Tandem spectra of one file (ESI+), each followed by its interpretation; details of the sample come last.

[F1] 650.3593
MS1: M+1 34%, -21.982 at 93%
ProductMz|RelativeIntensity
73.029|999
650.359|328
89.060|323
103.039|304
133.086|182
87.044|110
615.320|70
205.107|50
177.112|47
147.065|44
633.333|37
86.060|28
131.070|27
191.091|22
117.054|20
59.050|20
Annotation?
Likely formula C27H52O16 ([M+NH4]+, ion C27H56NO16+). Likely class: Carboxylic acids and derivatives. (p = 0.89). Retention 8.2 min. Collision energy 30.
Fragment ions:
73.029: C3H5O2+
87.044: C4H7O2+
89.060: C4H9O2+
103.039: C4H7O3+
133.086: C6H13O3+
147.065: C6H11O4+
177.112: C8H17O4+
205.107: C9H17O5+
615.320: C27H51O15+ loss of H2O + NH3
650.359: precursor
Candidates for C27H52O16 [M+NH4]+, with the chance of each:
COC(=O)COCCOCCOCCOCCOCCOCCOCCOCCOCCOCCOCCOCC(=O)O 0.15
O=COCCOCCOCCOCCOCCOCCOCCOCCOCCOCCOCCOCCOCC(=O)O (in silico) 0.12
not listed 0.73

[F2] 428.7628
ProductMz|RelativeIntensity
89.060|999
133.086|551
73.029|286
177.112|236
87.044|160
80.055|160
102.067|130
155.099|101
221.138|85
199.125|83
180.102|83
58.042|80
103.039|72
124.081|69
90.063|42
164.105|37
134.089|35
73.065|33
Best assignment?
By mass alone: 133.086 C6H13O3+, 103.039 C4H7O3+, 89.060 C4H9O2+, 87.044 C4H7O2+, 73.029 C3H5O2+. Often a marker: 133.086 (polyethylene glycol unit), 89.060 (polyethylene glycol unit); isomers are possible. The spectrum may be mixed. Retention 8.2 min. Collision energy 30.

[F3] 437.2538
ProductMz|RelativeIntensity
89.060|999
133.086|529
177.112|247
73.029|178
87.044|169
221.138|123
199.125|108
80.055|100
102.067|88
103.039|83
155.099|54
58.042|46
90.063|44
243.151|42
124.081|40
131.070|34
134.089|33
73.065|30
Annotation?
Formula candidates: C24H37O7+ (74% of fragment height). The first would be C24H36O7 as [M+H]+. Under C24H37O7+: assigned ions: 103.039 C4H7O3+, 87.044 C4H7O2+, 73.029 C3H5O2+. The spectrum may be mixed. Retention 8.2 min. Collision energy 30.

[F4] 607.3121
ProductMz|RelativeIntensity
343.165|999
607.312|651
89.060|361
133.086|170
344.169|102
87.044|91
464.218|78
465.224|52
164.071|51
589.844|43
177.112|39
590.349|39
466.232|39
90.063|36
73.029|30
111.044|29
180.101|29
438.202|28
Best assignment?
Best ion formula, uncertain: C33H43N4O7+. (p = 0.59) The spectrum may be mixed. Retention 8.2 min. Collision energy 30.
Fragment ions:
87.044: C4H7O2+
164.071: C9H10NO2+
343.165: C19H23N2O4+
464.218: C26H30N3O5+ loss of C7H13NO2
607.312: precursor

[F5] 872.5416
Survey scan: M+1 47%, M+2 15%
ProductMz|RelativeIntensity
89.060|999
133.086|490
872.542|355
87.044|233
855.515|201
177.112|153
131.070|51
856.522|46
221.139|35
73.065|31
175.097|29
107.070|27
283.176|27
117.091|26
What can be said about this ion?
Likely OCCOCCOCCOCCOCCOCCOCCOCCOCCOCCOCCOCCOCCOCCOCCOCCOCCOCCOCCO (C38H78O20, [M+NH4]+). Likely class: Organooxygen compounds. (p = 0.72). Retention 8.2 min. Collision energy 30.
Fragment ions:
87.044: C4H7O2+
89.060: C4H9O2+ (*CCOCCO)
131.070: C6H11O3+
133.086: C6H13O3+ (*CCOCCOCCO)
177.112: C8H17O4+ (*CCOCCOCCOCCO)
855.515: C38H79O20+ loss of NH3
872.542: precursor
Candidates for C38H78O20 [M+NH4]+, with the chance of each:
OCCOCCOCCOCCOCCOCCOCCOCCOCCOCCOCCOCCOCCOCCOCCOCCOCCOCCOCCO 0.72
not listed 0.28

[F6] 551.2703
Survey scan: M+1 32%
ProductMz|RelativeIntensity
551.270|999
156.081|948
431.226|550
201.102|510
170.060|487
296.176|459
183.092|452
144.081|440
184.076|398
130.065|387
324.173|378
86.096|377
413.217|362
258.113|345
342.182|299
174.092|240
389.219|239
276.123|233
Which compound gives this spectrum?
Neutral losses: C6H10O5 to 389.219. By mass alone: 156.081 C11H10N+, 144.081 C10H10N+, 130.065 C9H8N+, 86.096 C5H12N+. Often a marker: 130.065 (indole methylene); isomers are possible. Formula candidates: C26H39N4O9+ (100% of fragment height). Retention 8.2 min. Collision energy 30.

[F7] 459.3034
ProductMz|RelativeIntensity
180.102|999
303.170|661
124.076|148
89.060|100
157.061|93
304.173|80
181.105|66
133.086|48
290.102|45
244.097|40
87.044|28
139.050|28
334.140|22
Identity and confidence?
By mass alone: 157.061 C6H9N2O3+, 124.076 C7H10NO+, 89.060 C4H9O2+. The spectrum may be mixed. Retention 8.2 min. Collision energy 30.

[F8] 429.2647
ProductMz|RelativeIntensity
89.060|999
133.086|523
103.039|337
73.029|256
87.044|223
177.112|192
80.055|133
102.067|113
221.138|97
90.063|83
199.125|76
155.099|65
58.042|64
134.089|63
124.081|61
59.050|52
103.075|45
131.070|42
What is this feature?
By mass alone: 133.086 C6H13O3+, 103.039 C4H7O3+, 89.060 C4H9O2+, 87.044 C4H7O2+, 73.029 C3H5O2+, 59.050 C3H7O+. Often a marker: 133.086 (polyethylene glycol unit), 89.060 (polyethylene glycol unit); isomers are possible. The spectrum may be mixed. Retention 8.2 min. Collision energy 30.

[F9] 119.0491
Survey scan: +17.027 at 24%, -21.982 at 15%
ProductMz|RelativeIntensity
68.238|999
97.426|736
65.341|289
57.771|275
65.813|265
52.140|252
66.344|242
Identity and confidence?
Composition C8H7O+; not identified further. Possibly formed in the source. Much of the strong signal is not assigned to this ion. Retention 8.2 min. Collision energy 30.

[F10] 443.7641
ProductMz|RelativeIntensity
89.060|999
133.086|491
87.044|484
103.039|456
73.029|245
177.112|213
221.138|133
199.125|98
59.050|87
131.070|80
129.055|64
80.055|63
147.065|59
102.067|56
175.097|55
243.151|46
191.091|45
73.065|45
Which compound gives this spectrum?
By mass alone: 147.065 C6H11O4+, 133.086 C6H13O3+, 131.070 C6H11O3+, 129.055 C6H9O3+, 103.039 C4H7O3+, 89.060 C4H9O2+, 87.044 C4H7O2+, 73.029 C3H5O2+, 59.050 C3H7O+. Often a marker: 133.086 (polyethylene glycol unit), 89.060 (polyethylene glycol unit); isomers are possible. The spectrum may be mixed. Retention 8.2 min. Collision energy 30.

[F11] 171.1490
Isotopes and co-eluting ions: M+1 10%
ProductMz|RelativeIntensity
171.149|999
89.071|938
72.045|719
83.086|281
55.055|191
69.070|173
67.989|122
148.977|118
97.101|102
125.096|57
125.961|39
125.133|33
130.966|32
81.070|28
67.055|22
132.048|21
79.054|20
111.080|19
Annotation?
Likely formula C9H18N2O ([M+H]+, ion C9H19N2O+). (p = 0.87). Retention 8.3 min. Collision energy 30.
Fragment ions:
55.055: C4H7+ loss of C5H12N2O
69.070: C5H9+ loss of C4H10N2O
72.045: C3H6NO+ loss of C6H13N
83.086: C6H11+ loss of C3H8N2O
89.071: C3H9N2O+ loss of C6H10
97.101: C7H13+ loss of C2H6N2O
125.096: C8H13O+ loss of CH6N2
171.149: precursor
Candidates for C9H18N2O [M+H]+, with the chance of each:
3-Cyclohexyl-1,1-dimethylurea, CN(C)C(=O)NC1CCCCC1 0.27
not listed 0.73

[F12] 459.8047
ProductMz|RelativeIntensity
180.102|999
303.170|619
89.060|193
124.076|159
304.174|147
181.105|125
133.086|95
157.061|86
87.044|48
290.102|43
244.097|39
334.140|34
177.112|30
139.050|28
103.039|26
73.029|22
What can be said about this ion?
By mass alone: 157.061 C6H9N2O3+, 133.086 C6H13O3+, 124.076 C7H10NO+, 89.060 C4H9O2+. Often a marker: 89.060 (polyethylene glycol unit); isomers are possible. The spectrum may be mixed. Retention 8.3 min. Collision energy 30.

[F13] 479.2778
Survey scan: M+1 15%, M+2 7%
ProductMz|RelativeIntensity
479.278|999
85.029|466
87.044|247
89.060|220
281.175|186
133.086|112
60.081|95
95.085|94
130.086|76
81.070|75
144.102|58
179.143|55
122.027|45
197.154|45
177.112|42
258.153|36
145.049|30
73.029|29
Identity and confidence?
Best ion formula, uncertain: C21H40N3O9+. The selected precursor is its M+1 isotope peak. (p = 0.72). Retention 8.3 min. Collision energy 30.

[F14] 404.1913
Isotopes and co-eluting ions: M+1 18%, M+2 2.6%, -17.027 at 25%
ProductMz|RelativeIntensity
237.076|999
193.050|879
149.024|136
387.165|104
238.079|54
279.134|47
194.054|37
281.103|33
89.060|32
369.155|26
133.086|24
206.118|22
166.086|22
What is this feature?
Composition C18H30NO9+; not identified further. Likely class: Benzene and substituted derivatives. (p = 1.00). Retention 8.3 min. Collision energy 30.
Fragment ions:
149.024: C8H5O3+
193.050: C10H9O4+
387.165: C18H27O9+ loss of NH3

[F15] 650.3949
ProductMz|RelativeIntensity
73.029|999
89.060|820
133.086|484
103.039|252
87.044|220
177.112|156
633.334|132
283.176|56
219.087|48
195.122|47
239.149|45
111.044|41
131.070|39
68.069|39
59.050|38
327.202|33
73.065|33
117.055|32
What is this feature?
Likely formula C28H56O15 ([M+NH4]+, ion C28H60NO15+). (p = 0.85) The spectrum may be mixed. Retention 8.3 min. Collision energy 30.
Fragment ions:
73.029: C3H5O2+
87.044: C4H7O2+
89.060: C4H9O2+
103.039: C4H7O3+
111.044: C6H7O2+
133.086: C6H13O3+
177.112: C8H17O4+
195.122: C8H19O5+
219.087: C9H15O6+
239.149: C10H23O6+
283.176: C12H27O7+
Candidates, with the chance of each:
COC(=O)CCOCCOCCOCCOCCOCCOCCOCCOCCOCCOCCOCCOCCO as [M+NH4]+ 0.24
CC(=O)OCCOCCOCCOCCOCCOCCOCCOCCOCCOCCOCCOCCOCCO as [M+NH4]+ 0.09
NOCCOCCOCCOCCOCCOCCOCCOCCOCCOCCOCCOCCOCCOCCO as [M+H]+ 0.07
O=CCOCCOCCOCCOCCOCCOCCOCCOCCOCCOCCOCCOCCOCCO as [M+NH4]+ (in silico) 0.03
not listed 0.57

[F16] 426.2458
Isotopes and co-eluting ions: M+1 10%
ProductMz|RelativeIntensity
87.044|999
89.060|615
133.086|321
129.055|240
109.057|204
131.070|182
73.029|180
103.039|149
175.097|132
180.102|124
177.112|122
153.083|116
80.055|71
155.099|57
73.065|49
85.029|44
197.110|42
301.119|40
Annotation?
By mass alone: 133.086 C6H13O3+, 131.070 C6H11O3+, 129.055 C6H9O3+, 103.039 C4H7O3+, 89.060 C4H9O2+, 87.044 C4H7O2+, 73.029 C3H5O2+. Often a marker: 133.086 (polyethylene glycol unit), 89.060 (polyethylene glycol unit); isomers are possible. Formula candidates: C20H37NNaO7+ (75% of fragment height). Retention 8.3 min. Collision energy 30.

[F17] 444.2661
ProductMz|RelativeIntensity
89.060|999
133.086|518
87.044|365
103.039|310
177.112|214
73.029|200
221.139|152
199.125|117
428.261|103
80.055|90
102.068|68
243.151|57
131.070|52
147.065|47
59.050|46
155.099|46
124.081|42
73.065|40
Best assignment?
By mass alone: 133.086 C6H13O3+, 131.070 C6H11O3+, 103.039 C4H7O3+, 89.060 C4H9O2+, 87.044 C4H7O2+, 73.029 C3H5O2+. Often a marker: 133.086 (polyethylene glycol unit), 89.060 (polyethylene glycol unit); isomers are possible. The spectrum may be mixed. Retention 8.3 min. Collision energy 30.

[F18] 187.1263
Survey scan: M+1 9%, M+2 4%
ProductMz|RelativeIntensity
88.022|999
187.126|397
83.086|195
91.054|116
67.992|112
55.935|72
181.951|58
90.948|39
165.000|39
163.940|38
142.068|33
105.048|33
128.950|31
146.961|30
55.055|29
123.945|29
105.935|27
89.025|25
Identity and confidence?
[M+H]+ of C9H18N2S; a weak lead is 3-cyclohexyl-1,1-dimethylthiourea, CN(C)C(=S)NC1CCCCC1 or something close to it. (p = 0.52). Retention 8.3 min. Collision energy 30.
Fragment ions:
83.086: C6H11+ loss of C3H8N2S
88.022: C3H6NS+ loss of C6H13N
91.054: C7H7+ loss of C2H12N2S
187.126: precursor
Candidates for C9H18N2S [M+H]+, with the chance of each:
3-cyclohexyl-1,1-dimethylthiourea, CN(C)C(=S)NC1CCCCC1 0.46
not listed 0.54

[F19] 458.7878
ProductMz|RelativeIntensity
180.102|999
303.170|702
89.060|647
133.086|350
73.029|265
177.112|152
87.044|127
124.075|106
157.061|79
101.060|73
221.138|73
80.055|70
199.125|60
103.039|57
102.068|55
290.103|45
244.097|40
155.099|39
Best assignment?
Reads as multiply charged ion. This ion alone may not settle the call. (p = 0.90) The spectrum may be mixed. Retention 8.3 min. Collision energy 30.

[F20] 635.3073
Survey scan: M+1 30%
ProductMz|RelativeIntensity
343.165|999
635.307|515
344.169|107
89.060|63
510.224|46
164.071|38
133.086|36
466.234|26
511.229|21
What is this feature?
By mass alone: 89.060 C4H9O2+. Formula candidates: C34H43N4O8+ (95% of fragment height). Retention 8.3 min. Collision energy 30.

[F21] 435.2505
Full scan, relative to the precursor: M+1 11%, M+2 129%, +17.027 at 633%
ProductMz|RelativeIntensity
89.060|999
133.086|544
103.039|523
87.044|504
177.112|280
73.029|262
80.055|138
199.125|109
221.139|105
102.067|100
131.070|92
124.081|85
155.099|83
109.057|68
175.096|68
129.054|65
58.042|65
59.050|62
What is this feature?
Formula candidates: C21H40O7P+ (86% of fragment height); C22H40ClO6+ (82% of fragment height). The first would be C21H39O7P as [M+H]+. Under C21H40O7P+: main product ions: 177.112 C8H17O4+, 175.096 C8H15O4+, 133.086 C6H13O3+, 131.070 C6H11O3+, 129.054 C6H9O3+, 103.039 C4H7O3+, 89.060 C4H9O2+, 87.044 C4H7O2+, 73.029 C3H5O2+, 59.050 C3H7O+. Retention 8.3 min. Collision energy 30.

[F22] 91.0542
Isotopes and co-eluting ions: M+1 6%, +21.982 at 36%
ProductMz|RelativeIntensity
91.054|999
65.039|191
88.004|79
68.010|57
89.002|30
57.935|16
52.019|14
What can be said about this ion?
Best ion formula, uncertain: C7H7+. This scan alone may not settle the call. (p = 0.85). Retention 8.3 min. Collision energy 30.
Fragment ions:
65.039: C5H5+ loss of C2H2
91.054: precursor

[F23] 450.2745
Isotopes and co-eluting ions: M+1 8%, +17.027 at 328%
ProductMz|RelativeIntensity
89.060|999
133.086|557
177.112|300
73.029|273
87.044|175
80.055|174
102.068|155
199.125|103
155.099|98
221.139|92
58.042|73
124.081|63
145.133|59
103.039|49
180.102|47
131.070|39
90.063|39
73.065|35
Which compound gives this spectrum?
Reads as multiply charged ion. This ion alone may not settle the call. (p = 0.90). Retention 8.3 min. Collision energy 30.

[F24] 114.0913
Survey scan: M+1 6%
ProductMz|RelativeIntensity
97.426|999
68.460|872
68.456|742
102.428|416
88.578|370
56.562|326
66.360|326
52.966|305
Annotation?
Best ion formula, uncertain: C6H12NO+. This scan alone may not settle the call. Much of the strong signal is not assigned to this ion. Retention 8.3 min. Collision energy 30.

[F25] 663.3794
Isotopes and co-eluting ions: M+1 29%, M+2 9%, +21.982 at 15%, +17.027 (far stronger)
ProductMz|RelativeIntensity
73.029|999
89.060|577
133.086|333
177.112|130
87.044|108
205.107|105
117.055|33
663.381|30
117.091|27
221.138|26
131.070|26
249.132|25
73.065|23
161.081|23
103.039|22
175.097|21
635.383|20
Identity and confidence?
Likely formula C29H58O16 ([M+H]+, ion C29H59O16+). (p = 0.74). Retention 8.3 min. Collision energy 30.
Fragment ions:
73.029: C3H5O2+
87.044: C4H7O2+
89.060: C4H9O2+
133.086: C6H13O3+
177.112: C8H17O4+
205.107: C9H17O5+
663.381: precursor
Candidates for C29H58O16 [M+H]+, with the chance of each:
O=COCCOCCOCCOCCOCCOCCOCCOCCOCCOCCOCCOCCOCCOCCO (in silico) 0.13
O=C(O)CCOCCOCCOCCOCCOCCOCCOCCOCCOCCOCCOCCOCCOCCO 0.11
not listed 0.76

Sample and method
MS platform: Thermo Scientific Q Exactive Plus
Accession: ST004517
